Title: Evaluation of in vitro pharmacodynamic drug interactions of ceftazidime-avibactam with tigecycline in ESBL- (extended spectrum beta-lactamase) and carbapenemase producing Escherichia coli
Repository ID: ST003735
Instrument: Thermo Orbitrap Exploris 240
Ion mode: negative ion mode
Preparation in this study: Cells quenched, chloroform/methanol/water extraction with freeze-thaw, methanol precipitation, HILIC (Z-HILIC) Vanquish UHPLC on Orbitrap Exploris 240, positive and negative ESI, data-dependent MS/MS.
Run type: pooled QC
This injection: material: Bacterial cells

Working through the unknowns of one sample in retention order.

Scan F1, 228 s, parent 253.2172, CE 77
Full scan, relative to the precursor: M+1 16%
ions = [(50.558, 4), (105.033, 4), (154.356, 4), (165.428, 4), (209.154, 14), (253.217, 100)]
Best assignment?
Ion formula C16H29O2-; adduct and structure open. This scan alone may not settle the call.

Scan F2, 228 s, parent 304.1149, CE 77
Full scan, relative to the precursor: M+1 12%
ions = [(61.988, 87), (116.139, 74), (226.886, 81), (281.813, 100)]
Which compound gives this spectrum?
Ion formula probably C11H18N3O7-. This scan alone may not settle the call. Much of the strong signal is not assigned to this ion.

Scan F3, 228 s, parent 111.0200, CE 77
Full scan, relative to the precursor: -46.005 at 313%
ions = [(41.999, 100, "CNO- (C3H3NO lost)"), (51.152, 14), (52.595, 14), (54.888, 14), (111.020, 50, "precursor")]
Identity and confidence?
Ion formula C4H3N2O2-; adduct and structure open. This scan alone may not settle the call.

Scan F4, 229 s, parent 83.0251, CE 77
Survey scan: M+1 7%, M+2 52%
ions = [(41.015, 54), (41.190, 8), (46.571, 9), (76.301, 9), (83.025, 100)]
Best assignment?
Ion formula C3H3N2O-; adduct and structure open. This scan alone may not settle the call.
Structure candidates for C3H4N2O [M-H]-, most likely first: 1,3-Dihydroimidazol-2-one, O=c1[nH]cc[nH]1 26% | 4H-1,3-oxazol-5-imine, N=C1CN=CO1 6% | Cyanoacetamide, N#CCC(N)=O 5% | not listed 63%

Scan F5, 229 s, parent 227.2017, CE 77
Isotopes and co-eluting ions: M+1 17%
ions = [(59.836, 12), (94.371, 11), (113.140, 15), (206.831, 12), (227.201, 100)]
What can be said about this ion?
Ion formula C14H27O2-; adduct and structure open. This scan alone may not settle the call.

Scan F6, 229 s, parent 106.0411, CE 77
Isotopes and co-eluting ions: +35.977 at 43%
ions = [(41.015, 100), (48.220, 8), (57.317, 12), (65.015, 12, "C3HN2- (C2H3N lost)"), (67.466, 9), (106.041, 55, "precursor")]
Annotation?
C5H4N3-; most likely C5H5N3 as [M-H]-. No structure assigned.
Structure candidates for C5H5N3 [M-H]-, most likely first: 5-ethynyl-1H-imidazol-2-amine, C#Cc1cnc(N)[nH]1 11% | CC(CC#N)=NC#N (in silico) 4% | not listed 85%

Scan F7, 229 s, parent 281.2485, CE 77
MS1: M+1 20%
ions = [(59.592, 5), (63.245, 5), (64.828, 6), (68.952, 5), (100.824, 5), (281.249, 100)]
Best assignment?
Ion formula C18H33O2-; adduct and structure open. This scan alone may not settle the call.

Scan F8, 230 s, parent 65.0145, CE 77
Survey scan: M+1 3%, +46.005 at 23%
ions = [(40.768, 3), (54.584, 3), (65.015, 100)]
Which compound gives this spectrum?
Ion formula probably C3HN2-. This scan alone may not settle the call.

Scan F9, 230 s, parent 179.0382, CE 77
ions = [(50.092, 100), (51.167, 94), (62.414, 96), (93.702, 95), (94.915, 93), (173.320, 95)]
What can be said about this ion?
Ion formula probably C6H11O4S-. This scan alone may not settle the call. Much of the strong signal is not assigned to this ion. The spectrum may be mixed.

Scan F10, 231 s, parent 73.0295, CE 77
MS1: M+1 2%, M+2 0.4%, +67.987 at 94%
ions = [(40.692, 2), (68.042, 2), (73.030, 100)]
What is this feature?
Ion formula probably C3H5O2-. This scan alone may not settle the call.

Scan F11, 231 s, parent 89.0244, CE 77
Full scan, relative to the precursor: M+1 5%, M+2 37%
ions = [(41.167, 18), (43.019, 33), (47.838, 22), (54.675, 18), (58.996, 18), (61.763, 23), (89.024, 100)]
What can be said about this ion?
Ion formula C3H5O3-; adduct and structure open. This scan alone may not settle the call.

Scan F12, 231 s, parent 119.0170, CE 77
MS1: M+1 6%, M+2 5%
ions = [(59.967, 9), (60.975, 17, "CHOS- (C3H6O lost)"), (76.970, 72, "CHO2S- (C3H6 lost)"), (84.110, 6), (101.007, 10, "C4H5OS- (H2O lost)"), (119.017, 100, "precursor")]
Identity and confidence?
Ion formula probably C4H7O2S-. Likely class: Sulfonyls.

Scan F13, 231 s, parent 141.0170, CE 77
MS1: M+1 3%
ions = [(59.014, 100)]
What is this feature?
Reads as salt cluster ion (C4H6O4Na-). This scan alone may not settle the call.

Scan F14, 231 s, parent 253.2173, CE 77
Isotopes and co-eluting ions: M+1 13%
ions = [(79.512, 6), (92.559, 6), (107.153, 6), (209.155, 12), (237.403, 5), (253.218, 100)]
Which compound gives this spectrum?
Ion formula C16H29O2-; adduct and structure open. This scan alone may not settle the call.

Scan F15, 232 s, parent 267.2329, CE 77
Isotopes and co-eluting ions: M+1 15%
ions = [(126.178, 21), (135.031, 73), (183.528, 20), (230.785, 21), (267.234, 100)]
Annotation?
Ion formula C17H31O2-; adduct and structure open. This scan alone may not settle the call. Much of the strong signal is not assigned to this ion.

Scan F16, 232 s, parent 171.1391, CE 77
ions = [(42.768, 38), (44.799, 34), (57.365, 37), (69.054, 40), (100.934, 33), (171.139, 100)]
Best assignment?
Ion formula probably C10H19O2-. This scan alone may not settle the call. Much of the strong signal is not assigned to this ion. The spectrum may be mixed.

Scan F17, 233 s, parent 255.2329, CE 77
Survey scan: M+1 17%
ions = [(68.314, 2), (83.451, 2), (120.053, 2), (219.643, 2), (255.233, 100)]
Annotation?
Ion formula C16H31O2-; adduct and structure open. This scan alone may not settle the call.

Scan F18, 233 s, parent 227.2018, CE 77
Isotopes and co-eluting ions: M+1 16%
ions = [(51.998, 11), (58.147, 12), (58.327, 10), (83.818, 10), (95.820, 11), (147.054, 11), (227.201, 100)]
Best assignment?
Ion formula C14H27O2-; adduct and structure open. This scan alone may not settle the call.

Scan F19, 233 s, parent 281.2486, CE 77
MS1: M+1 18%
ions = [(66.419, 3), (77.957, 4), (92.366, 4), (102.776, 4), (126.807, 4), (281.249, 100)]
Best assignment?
Ion formula probably C18H33O2-. This scan alone may not settle the call.

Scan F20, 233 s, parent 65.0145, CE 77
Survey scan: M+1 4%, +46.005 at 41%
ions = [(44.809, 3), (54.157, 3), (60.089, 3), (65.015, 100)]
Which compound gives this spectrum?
Ion formula probably C3HN2-. This scan alone may not settle the call.

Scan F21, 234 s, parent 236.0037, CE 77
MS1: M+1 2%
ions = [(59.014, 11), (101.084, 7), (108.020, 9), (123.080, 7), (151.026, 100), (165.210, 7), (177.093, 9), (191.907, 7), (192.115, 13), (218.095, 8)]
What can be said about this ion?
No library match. No confident formula.

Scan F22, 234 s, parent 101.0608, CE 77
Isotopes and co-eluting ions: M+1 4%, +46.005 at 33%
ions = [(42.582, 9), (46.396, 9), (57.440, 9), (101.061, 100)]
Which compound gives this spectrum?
Ion formula C5H9O2-; adduct and structure open. This scan alone may not settle the call.

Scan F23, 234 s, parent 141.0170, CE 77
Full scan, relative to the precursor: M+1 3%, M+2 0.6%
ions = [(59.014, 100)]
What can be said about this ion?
Reads as salt cluster ion (C4H6O4Na-). This scan alone may not settle the call.

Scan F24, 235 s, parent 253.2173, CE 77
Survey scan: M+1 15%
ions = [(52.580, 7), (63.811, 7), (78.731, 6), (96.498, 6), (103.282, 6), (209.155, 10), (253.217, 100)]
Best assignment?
Ion formula C16H29O2-; adduct and structure open. This scan alone may not settle the call.

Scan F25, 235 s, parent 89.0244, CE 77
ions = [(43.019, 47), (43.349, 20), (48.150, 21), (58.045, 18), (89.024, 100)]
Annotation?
Ion formula C3H5O3-; adduct and structure open. This scan alone may not settle the call.

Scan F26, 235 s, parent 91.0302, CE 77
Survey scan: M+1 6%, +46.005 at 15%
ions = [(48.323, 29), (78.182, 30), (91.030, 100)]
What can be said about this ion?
Ion formula C5H3N2-; adduct and structure open. This scan alone may not settle the call.

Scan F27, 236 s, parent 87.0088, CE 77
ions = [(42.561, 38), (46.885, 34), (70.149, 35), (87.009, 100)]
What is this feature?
Ion formula C3H3O3-; adduct and structure open. This scan alone may not settle the call.

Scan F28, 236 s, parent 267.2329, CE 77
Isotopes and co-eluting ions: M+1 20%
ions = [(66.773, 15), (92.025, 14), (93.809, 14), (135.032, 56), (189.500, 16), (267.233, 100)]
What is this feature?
Ion formula C17H31O2-; adduct and structure open. This scan alone may not settle the call. Much of the strong signal is not assigned to this ion.

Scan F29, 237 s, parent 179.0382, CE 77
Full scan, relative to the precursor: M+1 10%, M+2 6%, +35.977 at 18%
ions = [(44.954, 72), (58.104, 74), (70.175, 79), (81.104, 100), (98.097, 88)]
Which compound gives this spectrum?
Ion formula probably C6H11O4S-. This scan alone may not settle the call. Much of the strong signal is not assigned to this ion.
